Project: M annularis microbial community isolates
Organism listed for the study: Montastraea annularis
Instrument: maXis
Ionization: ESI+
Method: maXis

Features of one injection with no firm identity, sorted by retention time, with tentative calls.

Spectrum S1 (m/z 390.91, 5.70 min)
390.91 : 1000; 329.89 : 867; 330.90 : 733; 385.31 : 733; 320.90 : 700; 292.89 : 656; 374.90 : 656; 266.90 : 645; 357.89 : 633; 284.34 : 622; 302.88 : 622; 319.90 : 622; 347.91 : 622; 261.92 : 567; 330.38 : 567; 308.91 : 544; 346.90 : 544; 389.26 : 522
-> Likely inorganic or metal-containing ion.

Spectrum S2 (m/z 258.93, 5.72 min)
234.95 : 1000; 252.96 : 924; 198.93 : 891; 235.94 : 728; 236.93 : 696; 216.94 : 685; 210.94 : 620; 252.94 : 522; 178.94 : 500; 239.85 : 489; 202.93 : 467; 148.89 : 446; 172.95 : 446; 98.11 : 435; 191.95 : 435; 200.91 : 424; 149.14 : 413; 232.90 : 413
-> Likely inorganic or metal-containing ion.

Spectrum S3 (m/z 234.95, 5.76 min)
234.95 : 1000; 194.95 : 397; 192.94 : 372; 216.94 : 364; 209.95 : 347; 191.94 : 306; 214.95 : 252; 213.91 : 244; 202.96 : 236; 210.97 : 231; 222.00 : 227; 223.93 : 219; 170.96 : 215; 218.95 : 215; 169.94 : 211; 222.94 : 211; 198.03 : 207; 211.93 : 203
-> Likely inorganic or metal-containing ion.

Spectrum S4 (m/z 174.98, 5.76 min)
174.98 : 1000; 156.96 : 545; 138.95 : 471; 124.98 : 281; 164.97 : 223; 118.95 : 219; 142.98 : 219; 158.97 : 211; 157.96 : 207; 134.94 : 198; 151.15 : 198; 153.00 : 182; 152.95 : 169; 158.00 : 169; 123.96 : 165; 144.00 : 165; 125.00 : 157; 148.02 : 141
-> Likely inorganic or metal-containing ion.

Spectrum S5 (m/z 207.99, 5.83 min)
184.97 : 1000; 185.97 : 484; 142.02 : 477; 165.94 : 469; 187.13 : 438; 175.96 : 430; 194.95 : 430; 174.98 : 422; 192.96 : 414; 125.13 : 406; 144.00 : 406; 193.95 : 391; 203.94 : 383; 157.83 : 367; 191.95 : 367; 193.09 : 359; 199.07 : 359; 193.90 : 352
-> Likely inorganic or metal-containing ion.

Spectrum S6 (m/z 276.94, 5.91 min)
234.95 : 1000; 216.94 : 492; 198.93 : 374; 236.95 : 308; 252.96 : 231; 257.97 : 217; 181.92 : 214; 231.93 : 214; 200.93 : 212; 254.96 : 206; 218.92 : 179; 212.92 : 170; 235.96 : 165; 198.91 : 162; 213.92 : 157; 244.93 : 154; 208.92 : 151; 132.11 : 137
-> Likely inorganic or metal-containing ion.

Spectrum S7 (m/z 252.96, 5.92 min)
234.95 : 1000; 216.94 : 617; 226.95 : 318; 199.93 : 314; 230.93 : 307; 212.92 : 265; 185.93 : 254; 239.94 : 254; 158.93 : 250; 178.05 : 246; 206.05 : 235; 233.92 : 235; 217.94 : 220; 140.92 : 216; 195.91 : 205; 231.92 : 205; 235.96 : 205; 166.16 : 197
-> Likely inorganic or metal-containing ion.

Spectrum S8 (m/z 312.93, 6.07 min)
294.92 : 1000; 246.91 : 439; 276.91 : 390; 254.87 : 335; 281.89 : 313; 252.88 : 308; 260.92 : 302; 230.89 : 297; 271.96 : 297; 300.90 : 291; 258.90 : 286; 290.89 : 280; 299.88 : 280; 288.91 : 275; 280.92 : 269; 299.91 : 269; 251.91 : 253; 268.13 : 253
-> Likely inorganic or metal-containing ion.

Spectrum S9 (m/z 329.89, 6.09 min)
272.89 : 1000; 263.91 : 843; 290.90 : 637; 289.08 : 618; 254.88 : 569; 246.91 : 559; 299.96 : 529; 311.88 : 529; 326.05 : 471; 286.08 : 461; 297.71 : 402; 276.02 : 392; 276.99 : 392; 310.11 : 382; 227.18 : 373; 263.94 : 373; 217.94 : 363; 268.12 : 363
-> Likely inorganic or metal-containing ion.

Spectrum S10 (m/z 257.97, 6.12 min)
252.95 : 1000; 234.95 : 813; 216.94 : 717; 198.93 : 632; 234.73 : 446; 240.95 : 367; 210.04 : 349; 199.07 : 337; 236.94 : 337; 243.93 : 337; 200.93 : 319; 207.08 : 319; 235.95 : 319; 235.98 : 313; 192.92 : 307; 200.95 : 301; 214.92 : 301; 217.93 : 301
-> Likely inorganic or metal-containing ion.

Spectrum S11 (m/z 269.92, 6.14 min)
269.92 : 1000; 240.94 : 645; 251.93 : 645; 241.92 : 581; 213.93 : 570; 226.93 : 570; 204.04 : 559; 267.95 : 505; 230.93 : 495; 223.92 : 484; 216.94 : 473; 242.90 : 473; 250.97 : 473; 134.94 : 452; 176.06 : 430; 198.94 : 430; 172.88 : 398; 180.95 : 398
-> Likely inorganic or metal-containing ion.

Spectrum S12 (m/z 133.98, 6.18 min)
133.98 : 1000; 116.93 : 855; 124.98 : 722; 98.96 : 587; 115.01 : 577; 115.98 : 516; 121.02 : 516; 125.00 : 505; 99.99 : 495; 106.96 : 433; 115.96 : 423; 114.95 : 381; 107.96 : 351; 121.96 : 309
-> Likely inorganic or metal-containing ion.

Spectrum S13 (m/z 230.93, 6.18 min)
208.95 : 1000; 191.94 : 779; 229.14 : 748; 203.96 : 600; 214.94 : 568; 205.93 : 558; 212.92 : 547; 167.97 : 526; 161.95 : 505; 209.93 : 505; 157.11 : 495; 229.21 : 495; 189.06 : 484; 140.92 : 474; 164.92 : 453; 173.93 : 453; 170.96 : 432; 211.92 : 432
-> Likely inorganic or metal-containing ion.

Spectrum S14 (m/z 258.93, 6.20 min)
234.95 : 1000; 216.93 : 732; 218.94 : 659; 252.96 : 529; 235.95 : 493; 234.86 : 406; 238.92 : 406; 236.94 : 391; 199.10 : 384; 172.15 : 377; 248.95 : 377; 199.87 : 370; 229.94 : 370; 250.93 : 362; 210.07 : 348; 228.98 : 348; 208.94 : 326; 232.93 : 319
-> Likely inorganic or metal-containing ion.

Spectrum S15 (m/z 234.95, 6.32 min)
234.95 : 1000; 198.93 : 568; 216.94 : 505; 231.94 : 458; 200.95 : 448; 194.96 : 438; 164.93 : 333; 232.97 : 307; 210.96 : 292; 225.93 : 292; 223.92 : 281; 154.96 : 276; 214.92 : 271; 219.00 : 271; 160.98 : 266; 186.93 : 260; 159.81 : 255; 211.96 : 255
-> Likely inorganic or metal-containing ion.

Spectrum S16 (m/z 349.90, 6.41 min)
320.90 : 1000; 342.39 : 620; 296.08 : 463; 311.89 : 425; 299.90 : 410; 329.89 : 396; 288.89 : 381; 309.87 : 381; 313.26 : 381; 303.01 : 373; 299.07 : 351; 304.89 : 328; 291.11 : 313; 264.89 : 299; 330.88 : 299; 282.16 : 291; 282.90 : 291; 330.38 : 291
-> Likely inorganic or metal-containing ion.

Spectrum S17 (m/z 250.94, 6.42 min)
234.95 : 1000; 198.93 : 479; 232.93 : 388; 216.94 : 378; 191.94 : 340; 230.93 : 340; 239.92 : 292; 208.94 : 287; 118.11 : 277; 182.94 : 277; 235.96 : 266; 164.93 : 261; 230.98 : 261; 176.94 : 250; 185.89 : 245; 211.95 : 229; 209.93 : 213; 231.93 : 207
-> Likely inorganic or metal-containing ion.

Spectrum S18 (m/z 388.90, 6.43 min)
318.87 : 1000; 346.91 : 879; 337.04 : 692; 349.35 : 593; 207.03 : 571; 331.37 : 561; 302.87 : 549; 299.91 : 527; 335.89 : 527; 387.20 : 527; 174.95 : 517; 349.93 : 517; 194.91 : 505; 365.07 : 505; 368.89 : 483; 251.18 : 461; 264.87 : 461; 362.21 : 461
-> Likely inorganic or metal-containing ion.

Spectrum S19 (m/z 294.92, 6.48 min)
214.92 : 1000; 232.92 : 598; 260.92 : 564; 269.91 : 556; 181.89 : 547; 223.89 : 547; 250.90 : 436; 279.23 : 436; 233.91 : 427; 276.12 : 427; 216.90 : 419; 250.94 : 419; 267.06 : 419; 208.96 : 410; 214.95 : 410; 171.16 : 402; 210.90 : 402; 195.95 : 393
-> Likely inorganic or metal-containing ion.

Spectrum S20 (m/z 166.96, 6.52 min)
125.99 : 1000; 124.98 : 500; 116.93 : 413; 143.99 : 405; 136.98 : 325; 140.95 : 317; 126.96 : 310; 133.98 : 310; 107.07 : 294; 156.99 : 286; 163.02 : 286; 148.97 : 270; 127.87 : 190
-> Likely inorganic or metal-containing ion.

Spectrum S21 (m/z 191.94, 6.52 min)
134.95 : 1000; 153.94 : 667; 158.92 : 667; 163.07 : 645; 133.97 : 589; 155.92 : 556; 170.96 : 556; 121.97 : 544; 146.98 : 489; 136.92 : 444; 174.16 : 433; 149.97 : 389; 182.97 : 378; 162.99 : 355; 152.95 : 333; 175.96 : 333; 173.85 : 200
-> Likely inorganic or metal-containing ion.

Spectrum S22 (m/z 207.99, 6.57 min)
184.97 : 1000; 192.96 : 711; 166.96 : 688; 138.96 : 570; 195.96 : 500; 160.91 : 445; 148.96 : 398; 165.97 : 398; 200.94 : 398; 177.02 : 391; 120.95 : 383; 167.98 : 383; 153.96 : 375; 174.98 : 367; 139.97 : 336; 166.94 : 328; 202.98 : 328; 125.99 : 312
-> Likely inorganic or metal-containing ion.

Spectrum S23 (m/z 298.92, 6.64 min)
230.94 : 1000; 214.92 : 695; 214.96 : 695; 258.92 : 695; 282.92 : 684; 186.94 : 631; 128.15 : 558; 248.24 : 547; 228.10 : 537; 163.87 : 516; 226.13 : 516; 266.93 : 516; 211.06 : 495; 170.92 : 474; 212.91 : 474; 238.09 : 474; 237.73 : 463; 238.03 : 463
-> Likely inorganic or metal-containing ion.

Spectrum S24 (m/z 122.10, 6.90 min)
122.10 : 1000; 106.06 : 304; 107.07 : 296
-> Likely formula C8H11N ([M+H]+, ion C8H12N+).
Ranked candidates for C8H11N [M+H]+: N,N-Dimethylaniline, CN(C)c1ccccc1 (0.44) | 5-Ethyl-2-methylpyridine, CCc1ccc(C)nc1 (0.03) | 2-propan-2-ylpyridine, CC(C)c1ccccn1 (0.03) | other (0.50)

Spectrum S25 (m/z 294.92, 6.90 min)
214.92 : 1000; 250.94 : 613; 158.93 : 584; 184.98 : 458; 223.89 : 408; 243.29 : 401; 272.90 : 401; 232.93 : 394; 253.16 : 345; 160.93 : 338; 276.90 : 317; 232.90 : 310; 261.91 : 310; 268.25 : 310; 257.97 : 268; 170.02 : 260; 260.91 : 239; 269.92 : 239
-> Likely inorganic or metal-containing ion.
